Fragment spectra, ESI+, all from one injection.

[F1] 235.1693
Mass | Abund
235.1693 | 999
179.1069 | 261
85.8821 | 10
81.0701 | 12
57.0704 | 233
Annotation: Tentatively 3,5-Ditert-butyl-4-hydroxybenzaldehyde, CC(C)(C)c1cc(C=O)cc(C(C)(C)C)c1O or a related isomer (C15H22O2, [M+H]+). Confidence 0.59. It comes off at 10.5 min.
Assigned peaks: 57.0704: C4H9+; 81.0701: C6H9+; 179.1069: C11H15O2+; 235.1693: C15H23O2+ (precursor)
Structure candidates for C15H22O2 [M+H]+, most likely first: 3,5-Ditert-butyl-4-hydroxybenzaldehyde, CC(C)(C)c1cc(C=O)cc(C(C)(C)C)c1O 44%; 3,5-Di-tert-butylsalicylaldehyde, CC(C)(C)c1cc(C=O)c(O)c(C(C)(C)C)c1 6%; something else 50%

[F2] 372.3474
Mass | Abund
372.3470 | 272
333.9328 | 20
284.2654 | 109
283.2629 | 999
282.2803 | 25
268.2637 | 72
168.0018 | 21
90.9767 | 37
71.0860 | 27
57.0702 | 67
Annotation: Likely formula C22H46NO3 ([M]+, ion C22H46NO3+). Confidence 0.86. It comes off at 10.5 min.
Assigned peaks: 57.0702: C4H9+; 268.2637: C17H34NO+; 283.2629: C18H35O2+; 372.3470: C22H46NO3+ (precursor)
Structure candidates for C22H46NO3 [M]+, most likely first: 2-hexadecanoyloxyethyl-(2-hydroxyethyl)-dimethylazanium, CCCCCCCCCCCCCCCC(=O)OCC[N+](C)(C)CCO 62%; something else 38%

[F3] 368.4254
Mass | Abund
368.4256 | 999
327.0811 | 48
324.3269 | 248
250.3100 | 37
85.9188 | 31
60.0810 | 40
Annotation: Tentative composition C25H54N+. This scan alone may not settle the call. It comes off at 10.6 min.

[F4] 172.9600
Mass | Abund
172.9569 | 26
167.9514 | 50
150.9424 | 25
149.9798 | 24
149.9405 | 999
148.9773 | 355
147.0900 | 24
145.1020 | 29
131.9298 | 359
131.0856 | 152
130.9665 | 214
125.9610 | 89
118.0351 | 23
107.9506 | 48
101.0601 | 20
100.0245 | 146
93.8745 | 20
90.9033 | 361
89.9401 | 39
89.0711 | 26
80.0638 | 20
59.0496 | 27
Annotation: Likely inorganic or metal-containing ion. Confidence 0.80. It comes off at 10.6 min.

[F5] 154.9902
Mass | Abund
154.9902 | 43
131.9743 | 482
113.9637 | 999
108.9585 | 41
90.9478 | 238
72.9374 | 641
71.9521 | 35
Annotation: Likely inorganic or metal-containing ion. Confidence 0.80. It comes off at 10.6 min.

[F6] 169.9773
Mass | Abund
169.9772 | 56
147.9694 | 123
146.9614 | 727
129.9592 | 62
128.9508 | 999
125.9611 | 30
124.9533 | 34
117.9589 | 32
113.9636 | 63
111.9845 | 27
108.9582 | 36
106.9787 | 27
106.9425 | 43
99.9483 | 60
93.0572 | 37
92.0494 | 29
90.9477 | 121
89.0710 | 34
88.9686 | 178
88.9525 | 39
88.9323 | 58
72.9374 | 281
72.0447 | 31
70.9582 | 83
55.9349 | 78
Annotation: Likely inorganic or metal-containing ion. Confidence 0.80. It comes off at 10.6 min.

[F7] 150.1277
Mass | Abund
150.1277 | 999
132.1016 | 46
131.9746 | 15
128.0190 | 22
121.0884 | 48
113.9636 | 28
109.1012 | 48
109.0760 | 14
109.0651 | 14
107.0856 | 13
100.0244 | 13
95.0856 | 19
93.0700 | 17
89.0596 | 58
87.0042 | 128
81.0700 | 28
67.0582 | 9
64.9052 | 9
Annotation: Tentative composition C10H16N+. It comes off at 10.7 min.

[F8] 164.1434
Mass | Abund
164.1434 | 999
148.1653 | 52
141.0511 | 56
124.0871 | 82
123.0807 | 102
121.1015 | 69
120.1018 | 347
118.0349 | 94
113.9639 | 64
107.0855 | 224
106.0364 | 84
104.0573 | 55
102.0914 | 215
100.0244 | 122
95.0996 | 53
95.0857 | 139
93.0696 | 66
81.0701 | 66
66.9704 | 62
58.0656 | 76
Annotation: Tentative composition C11H18N+. This scan alone may not settle the call. It comes off at 10.7 min.

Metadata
MS platform: Q Exactive
Run type: blank
Title: Fecal characterization test dataset
Tags: feces
Accession: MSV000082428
